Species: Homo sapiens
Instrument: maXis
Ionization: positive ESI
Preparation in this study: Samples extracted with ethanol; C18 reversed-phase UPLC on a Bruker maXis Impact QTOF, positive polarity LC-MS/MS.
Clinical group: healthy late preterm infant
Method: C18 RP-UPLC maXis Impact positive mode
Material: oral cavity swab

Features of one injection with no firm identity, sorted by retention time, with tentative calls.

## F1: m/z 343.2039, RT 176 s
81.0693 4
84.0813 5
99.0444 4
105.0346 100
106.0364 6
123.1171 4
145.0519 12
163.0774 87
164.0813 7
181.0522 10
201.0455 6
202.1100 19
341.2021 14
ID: Formula candidates: C20H27N2O3+, score 0.19.

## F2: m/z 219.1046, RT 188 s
95.0516 10
103.0523 6
105.0347 18 C7H5O+
115.0565 29
116.0613 12
128.0633 31
129.0705 57 C10H9+ loss of C3H6O3
130.0766 9
131.0492 21 C9H7O+ loss of C4H8O2
131.0865 40 C10H11+ loss of C3H4O3
137.0592 11 C8H9O2+ loss of C5H6O
140.0626 7
141.0720 54 C11H9+ loss of C2H6O3
144.0560 8
145.0663 33 C10H9O+ loss of C3H6O2
146.0735 16
155.0626 15
156.0614 8
157.0665 31 C11H9O+ loss of C2H6O2
158.0743 53
159.0441 17 C10H7O2+ loss of C3H8O
159.0798 14
160.0532 15
169.0685 10
173.0613 10 C11H9O2+ loss of C2H6O
174.0709 100
175.0766 8
176.0502 8
179.0024 8
185.0599 6 C12H9O2+ loss of CH6O
186.0699 36
188.0856 12
189.0939 35
197.0118 10
201.0929 21 C13H13O2+ loss of H2O
215.0261 23
ID: Ion formula C13H15O3+; adduct and structure open.

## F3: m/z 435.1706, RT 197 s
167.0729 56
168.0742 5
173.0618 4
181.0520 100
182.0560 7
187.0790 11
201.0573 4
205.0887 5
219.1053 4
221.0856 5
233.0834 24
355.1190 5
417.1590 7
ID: Likely formula C22H26O9 ([M+H]+, ion C22H27O9+). Much of the strong signal is not assigned to this ion.

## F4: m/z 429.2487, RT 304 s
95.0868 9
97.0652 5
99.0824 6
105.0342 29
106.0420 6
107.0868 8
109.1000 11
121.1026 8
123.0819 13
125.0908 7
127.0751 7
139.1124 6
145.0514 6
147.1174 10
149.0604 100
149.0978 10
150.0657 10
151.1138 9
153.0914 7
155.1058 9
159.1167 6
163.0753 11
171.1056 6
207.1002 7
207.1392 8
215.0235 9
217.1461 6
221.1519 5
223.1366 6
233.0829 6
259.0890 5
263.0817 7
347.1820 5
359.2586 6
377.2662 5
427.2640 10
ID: Fragments with one fitting formula: 151.1138 C10H15O+, 121.1026 C9H13+, 107.0868 C8H11+, 99.0824 C6H11O+, 95.0868 C7H11+.

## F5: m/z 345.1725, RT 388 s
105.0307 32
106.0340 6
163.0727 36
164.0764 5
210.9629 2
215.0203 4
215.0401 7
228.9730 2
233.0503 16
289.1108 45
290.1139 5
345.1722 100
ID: Best ion formula, uncertain: C20H25O5+. The call may need more than this one scan.

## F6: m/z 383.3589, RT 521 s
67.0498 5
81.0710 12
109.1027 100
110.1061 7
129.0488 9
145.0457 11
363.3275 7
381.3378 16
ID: Fragments with one fitting formula: 109.1027 C8H13+, 81.0710 C6H9+.

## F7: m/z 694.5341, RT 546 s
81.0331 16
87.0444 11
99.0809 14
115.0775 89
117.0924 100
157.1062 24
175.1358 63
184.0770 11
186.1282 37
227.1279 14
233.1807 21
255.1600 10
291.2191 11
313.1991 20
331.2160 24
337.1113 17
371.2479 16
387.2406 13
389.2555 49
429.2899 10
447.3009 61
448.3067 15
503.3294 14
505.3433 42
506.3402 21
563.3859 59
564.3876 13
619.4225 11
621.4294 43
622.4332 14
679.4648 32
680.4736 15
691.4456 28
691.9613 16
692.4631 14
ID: Fragments with one fitting formula: 115.0775 C6H11O2+, 87.0444 C4H7O2+.

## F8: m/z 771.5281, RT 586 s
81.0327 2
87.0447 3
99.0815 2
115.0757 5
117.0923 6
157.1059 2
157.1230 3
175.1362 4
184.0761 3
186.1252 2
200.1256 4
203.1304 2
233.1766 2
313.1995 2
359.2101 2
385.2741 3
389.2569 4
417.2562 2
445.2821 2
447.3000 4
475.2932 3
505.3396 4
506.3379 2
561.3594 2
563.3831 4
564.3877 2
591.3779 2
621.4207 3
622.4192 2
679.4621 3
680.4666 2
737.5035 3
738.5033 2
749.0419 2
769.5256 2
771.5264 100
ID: Losses from the precursor: C3H9NO2 to 680.4666. Fragments with one fitting formula: 87.0447 C4H7O2+.

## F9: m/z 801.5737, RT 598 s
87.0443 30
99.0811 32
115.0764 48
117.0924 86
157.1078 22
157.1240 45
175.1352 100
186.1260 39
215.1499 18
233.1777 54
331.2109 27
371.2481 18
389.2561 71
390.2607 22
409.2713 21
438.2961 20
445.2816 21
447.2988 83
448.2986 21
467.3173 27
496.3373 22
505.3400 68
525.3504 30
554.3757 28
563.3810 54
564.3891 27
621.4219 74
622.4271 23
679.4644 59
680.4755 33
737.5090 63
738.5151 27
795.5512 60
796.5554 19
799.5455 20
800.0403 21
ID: Fragments with one fitting formula: 87.0443 C4H7O2+.

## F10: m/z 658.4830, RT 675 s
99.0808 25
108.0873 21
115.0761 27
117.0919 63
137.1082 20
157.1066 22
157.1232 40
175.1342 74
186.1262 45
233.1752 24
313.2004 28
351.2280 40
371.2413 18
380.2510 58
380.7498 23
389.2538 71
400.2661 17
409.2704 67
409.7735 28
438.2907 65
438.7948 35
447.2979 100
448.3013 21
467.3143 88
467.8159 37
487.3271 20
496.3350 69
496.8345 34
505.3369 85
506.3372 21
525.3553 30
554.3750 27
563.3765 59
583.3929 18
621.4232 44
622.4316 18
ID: Fragments with one fitting formula: 137.1082 C8H13N2+.

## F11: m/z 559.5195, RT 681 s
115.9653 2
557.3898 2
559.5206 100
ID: Ion formula C34H68N2NaO2+; adduct and structure open. Another ion of the same compound would help confirm this.
